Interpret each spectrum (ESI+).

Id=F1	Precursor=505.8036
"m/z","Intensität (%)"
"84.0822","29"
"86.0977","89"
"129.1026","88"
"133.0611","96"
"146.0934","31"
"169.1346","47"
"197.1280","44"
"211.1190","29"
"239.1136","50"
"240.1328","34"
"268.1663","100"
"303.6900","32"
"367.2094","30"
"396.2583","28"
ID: Fragments with one fitting formula: 86.0977 C5H12N+. Commonly read as 86.0977 (leucine or isoleucine immonium), though other structures fit. Retention time: 204 s.

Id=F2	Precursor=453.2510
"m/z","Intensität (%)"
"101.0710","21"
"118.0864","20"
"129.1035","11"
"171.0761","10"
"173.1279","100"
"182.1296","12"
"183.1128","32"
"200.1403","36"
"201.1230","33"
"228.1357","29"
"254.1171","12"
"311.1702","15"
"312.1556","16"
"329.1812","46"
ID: Fragments with one fitting formula: 129.1035 C6H13N2O+, 118.0864 C5H12NO2+, 101.0710 C4H9N2O+. Retention time: 202 s.

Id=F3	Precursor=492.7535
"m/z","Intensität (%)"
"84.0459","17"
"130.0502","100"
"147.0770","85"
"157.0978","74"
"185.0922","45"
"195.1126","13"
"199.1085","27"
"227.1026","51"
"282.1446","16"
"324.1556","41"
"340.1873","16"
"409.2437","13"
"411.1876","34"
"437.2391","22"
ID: Fragments with one fitting formula: 147.0770 C5H11N2O3+, 130.0502 C5H8NO3+. Retention time: 198 s.

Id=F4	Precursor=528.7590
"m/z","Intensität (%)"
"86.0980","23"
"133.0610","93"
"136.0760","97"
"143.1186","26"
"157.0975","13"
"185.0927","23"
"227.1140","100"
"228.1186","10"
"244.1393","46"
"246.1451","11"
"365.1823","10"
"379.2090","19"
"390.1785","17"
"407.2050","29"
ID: Unknown. Retention time: 203 s.

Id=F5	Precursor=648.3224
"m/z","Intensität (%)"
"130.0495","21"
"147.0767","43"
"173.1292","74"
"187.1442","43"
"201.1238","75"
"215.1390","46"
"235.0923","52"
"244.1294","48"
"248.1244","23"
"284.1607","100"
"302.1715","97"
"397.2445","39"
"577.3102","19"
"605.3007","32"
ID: Fragments with one fitting formula: 147.0767 C5H11N2O3+. Retention time: 207 s.

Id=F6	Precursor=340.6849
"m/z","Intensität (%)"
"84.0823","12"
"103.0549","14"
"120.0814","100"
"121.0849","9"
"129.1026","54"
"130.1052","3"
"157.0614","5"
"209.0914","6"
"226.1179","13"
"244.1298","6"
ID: Fragments with one fitting formula: 120.0814 C8H10N+, 103.0549 C8H7+. Commonly read as 120.0814 (phenylalanine immonium), though other structures fit. Retention time: 185 s.

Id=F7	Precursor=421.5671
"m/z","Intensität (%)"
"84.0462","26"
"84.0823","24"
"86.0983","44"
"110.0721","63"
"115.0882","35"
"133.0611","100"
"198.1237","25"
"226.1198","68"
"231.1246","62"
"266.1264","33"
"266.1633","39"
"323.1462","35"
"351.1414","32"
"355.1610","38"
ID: Unassigned. Retention time: 201 s.

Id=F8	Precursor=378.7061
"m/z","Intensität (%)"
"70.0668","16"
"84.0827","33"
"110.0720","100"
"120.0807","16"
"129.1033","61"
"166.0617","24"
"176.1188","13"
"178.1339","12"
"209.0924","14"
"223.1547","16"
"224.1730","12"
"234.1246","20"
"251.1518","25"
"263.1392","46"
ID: Fragments with one fitting formula: 129.1033 C6H13N2O+, 120.0807 C8H10N+. Commonly read as 120.0807 (phenylalanine immonium), though other structures fit. Retention time: 191 s.

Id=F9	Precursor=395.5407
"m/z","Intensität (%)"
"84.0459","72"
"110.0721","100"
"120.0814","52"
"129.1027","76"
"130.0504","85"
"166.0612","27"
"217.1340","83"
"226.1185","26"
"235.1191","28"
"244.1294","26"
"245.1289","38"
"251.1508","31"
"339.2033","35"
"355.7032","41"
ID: Fragments with one fitting formula: 130.0504 C5H8NO3+, 120.0814 C8H10N+. Commonly read as 120.0814 (phenylalanine immonium), though other structures fit. Retention time: 187 s.

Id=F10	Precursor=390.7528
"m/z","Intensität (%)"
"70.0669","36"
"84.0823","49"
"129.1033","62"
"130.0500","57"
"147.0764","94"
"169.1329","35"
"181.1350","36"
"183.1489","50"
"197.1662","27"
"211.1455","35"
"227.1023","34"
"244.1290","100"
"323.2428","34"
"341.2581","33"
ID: Fragments with one fitting formula: 147.0764 C5H11N2O3+, 130.0500 C5H8NO3+, 129.1033 C6H13N2O+. Retention time: 204 s.

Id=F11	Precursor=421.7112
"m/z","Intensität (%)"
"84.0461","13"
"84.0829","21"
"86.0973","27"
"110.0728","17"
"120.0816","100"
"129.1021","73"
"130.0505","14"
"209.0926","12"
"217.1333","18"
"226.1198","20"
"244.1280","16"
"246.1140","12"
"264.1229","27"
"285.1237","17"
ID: Fragments with one fitting formula: 130.0505 C5H8NO3+, 120.0816 C8H10N+, 86.0973 C5H12N+. Commonly read as 120.0816 (phenylalanine immonium), 86.0973 (leucine or isoleucine immonium), though other structures fit. Retention time: 186 s.

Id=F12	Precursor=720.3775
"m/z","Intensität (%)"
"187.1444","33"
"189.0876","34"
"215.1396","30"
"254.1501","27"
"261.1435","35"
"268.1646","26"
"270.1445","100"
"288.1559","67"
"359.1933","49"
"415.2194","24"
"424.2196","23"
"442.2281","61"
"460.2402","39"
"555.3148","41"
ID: Ion C30H54N7O13+, likely [M+H]+ of C30H53N7O13; structure open. (p = 0.80). Retention time: 193 s.
Peak formulas, by exact mass: m/z 288.1559 C12H22N3O5+; m/z 254.1501 C12H20N3O3+; m/z 215.1396 C10H19N2O3+; m/z 189.0876 C7H13N2O4+; m/z 187.1444 C9H19N2O2+

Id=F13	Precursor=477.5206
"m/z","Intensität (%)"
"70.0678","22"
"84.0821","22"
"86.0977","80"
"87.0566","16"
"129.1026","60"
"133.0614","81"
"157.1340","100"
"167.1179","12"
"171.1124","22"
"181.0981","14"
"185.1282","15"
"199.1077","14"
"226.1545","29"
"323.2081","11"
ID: Fragments with one fitting formula: 87.0566 C3H7N2O+, 86.0977 C5H12N+, 84.0821 C5H10N+. Commonly read as 86.0977 (leucine or isoleucine immonium), 84.0821 (lysine or pipecolate immonium), though other structures fit. Retention time: 195 s.

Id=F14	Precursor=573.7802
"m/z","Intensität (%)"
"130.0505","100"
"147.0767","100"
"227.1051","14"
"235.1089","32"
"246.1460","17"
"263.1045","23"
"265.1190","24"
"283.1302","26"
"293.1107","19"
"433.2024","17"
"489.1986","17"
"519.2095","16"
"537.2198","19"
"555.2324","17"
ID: Fragments with one fitting formula: 147.0767 C5H11N2O3+, 130.0505 C5H8NO3+. Retention time: 200 s.

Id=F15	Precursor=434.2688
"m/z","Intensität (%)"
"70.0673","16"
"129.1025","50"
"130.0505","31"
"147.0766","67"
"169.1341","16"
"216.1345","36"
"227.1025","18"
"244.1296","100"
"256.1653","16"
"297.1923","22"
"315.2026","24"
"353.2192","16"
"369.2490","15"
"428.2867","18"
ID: Fragments with one fitting formula: 147.0766 C5H11N2O3+, 130.0505 C5H8NO3+. Retention time: 206 s.

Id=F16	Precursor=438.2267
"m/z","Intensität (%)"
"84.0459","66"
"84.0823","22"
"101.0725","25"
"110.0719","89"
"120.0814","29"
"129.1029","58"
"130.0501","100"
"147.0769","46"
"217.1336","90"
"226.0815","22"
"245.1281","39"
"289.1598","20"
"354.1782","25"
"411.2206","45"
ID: Fragments with one fitting formula: 147.0769 C5H11N2O3+, 130.0501 C5H8NO3+, 120.0814 C8H10N+. Commonly read as 120.0814 (phenylalanine immonium), though other structures fit. Retention time: 189 s.

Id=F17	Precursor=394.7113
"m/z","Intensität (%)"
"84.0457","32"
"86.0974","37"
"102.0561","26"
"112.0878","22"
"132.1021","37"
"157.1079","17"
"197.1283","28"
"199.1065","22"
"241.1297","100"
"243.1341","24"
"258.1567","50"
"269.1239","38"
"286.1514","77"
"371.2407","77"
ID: Fragments with one fitting formula: 102.0561 C4H8NO2+, 86.0974 C5H12N+, 84.0457 C4H6NO+. Commonly read as 86.0974 (leucine or isoleucine immonium), 84.0457 (glutamate or glutamine fragment), though other structures fit. Retention time: 200 s.

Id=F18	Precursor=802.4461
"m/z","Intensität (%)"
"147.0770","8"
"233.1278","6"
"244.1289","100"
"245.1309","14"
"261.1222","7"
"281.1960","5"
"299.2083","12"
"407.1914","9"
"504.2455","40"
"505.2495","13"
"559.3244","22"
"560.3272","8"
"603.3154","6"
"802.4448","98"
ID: Tentatively CC(NC(=O)C(N)CCCCN)C(=O)NC(C(=O)N1CCCC1C(=O)NC(Cc1ccc(O)cc1)C(=O)N1CCCC1C(=O)NC(CCC(N)=O)C(=O)O)C(C)C or a related isomer (C38H59N9O10, [M+H]+). Likely class: Carboxylic acids and derivatives. (p = 0.52). Retention time: 169 s.
Peak formulas, by exact mass: m/z 802.4448 precursor; m/z 299.2083 C14H27N4O3+; m/z 233.1278 C9H13N8+; m/z 147.0770 C5H11N2O3+
Possible structures for C38H59N9O10 [M+H]+ (probability): CC(NC(=O)C(N)CCCCN)C(=O)NC(C(=O)N1CCCC1C(=O)NC(Cc1ccc(O)cc1)C(=O)N1CCCC1C(=O)NC(CCC(N)=O)C(=O)O)C(C)C, p=0.52; CC(N)C(=O)NC(CCCCN)C(=O)NC(C(=O)N1CCCC1C(=O)NC(Cc1ccc(O)cc1)C(=O)N1CCCC1C(=O)NC(CCC(N)=O)C(=O)O)C(C)C (in silico), p=0.04; none of these, p=0.44

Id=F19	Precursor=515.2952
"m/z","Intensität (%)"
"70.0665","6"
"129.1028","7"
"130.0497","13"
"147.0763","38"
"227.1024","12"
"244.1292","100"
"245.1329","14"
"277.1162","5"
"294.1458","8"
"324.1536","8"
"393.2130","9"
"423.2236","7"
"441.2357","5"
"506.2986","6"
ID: Fragments with one fitting formula: 147.0763 C5H11N2O3+, 130.0497 C5H8NO3+. Retention time: 205 s.

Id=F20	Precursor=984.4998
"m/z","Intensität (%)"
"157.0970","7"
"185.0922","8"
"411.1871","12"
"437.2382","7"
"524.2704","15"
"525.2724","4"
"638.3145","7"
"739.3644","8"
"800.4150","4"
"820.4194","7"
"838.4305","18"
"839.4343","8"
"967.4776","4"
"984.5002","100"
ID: Precursor loses NH3 to 967.4776. Retention time: 198 s.

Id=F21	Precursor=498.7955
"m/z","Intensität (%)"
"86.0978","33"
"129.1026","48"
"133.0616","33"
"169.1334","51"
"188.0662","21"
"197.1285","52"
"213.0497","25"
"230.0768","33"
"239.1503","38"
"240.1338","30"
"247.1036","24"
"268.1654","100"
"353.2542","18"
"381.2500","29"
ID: Not annotated. Retention time: 198 s.

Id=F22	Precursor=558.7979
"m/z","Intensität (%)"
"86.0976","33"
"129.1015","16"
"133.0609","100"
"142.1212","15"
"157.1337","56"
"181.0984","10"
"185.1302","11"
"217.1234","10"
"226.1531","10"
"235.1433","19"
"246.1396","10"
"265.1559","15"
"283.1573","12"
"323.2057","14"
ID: Fragments with one fitting formula: 86.0976 C5H12N+. Commonly read as 86.0976 (leucine or isoleucine immonium), though other structures fit. Retention time: 195 s.

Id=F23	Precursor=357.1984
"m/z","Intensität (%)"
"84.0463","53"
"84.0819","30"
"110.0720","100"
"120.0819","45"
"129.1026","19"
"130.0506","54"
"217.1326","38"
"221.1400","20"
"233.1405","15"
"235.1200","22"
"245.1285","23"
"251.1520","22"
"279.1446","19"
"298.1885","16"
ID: Fragments with one fitting formula: 130.0506 C5H8NO3+, 120.0819 C8H10N+, 84.0819 C5H10N+. Commonly read as 120.0819 (phenylalanine immonium), 84.0819 (lysine or pipecolate immonium), though other structures fit. Retention time: 172 s.

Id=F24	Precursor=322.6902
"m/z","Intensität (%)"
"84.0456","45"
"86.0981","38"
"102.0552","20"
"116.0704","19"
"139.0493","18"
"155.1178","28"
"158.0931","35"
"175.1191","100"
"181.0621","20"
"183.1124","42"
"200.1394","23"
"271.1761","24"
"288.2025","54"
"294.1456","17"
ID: Fragments with one fitting formula: 116.0704 C5H10NO2+, 102.0552 C4H8NO2+, 84.0456 C4H6NO+. Commonly read as 84.0456 (glutamate or glutamine fragment), though other structures fit. Retention time: 169 s.

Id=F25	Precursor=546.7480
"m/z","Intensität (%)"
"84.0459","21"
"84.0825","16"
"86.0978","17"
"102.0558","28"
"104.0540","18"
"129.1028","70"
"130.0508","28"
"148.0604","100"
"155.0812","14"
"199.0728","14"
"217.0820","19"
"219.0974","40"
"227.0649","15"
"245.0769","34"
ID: Fragments with one fitting formula: 130.0508 C5H8NO3+, 102.0558 C4H8NO2+, 86.0978 C5H12N+. Commonly read as 86.0978 (leucine or isoleucine immonium), though other structures fit. Retention time: 183 s.

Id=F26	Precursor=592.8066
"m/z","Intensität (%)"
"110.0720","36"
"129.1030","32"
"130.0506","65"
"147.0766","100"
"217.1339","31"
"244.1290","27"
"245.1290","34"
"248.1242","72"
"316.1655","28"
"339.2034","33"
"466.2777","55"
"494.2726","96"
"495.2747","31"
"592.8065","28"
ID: Fragments with one fitting formula: 147.0766 C5H11N2O3+, 130.0506 C5H8NO3+. Retention time: 187 s.

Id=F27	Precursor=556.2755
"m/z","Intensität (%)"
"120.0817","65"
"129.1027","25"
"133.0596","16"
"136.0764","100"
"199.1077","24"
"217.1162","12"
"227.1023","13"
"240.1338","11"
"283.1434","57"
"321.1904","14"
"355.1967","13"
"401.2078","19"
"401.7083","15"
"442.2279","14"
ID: Ion C28H38N5O7+, likely [M+H]+ of C28H37N5O7; structure open. (p = 0.79). Retention time: 182 s.
Peak formulas, by exact mass: m/z 442.2279 C26H28N5O2+; m/z 401.2078 C22H29N2O5+; m/z 355.1967 C25H25NO+•; m/z 199.1077 C9H15N2O3+; m/z 136.0764 C8H10NO+; m/z 129.1027 C6H13N2O+; m/z 120.0817 C8H10N+

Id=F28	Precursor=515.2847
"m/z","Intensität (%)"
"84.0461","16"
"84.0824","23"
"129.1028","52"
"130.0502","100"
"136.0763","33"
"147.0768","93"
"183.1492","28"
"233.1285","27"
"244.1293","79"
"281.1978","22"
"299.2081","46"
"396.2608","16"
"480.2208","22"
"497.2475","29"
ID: Tentative composition C25H40N4NaO6+. Another ion of the same compound would help confirm this. (p = 0.52). Retention time: 206 s.
Peak formulas, by exact mass: m/z 183.1492 C10H19N2O+; m/z 147.0768 C5H11N2O3+; m/z 136.0763 C8H10NO+; m/z 130.0502 C5H8NO3+; m/z 129.1028 C6H13N2O+

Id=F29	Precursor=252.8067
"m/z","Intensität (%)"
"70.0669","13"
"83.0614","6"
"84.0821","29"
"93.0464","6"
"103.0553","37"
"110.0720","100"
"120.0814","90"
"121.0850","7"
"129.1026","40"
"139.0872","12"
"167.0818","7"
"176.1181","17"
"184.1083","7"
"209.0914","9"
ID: No confident match or formula. Retention time: 190 s.

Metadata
Source given for the study: food metagenome
MS platform: maXis
Study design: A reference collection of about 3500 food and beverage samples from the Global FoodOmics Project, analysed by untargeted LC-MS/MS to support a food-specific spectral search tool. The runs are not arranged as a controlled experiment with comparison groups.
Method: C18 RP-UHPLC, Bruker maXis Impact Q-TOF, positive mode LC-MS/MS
Material: food and beverage
Extract: ethanol
Data set: Global Foodomics dataset 3500
Accession: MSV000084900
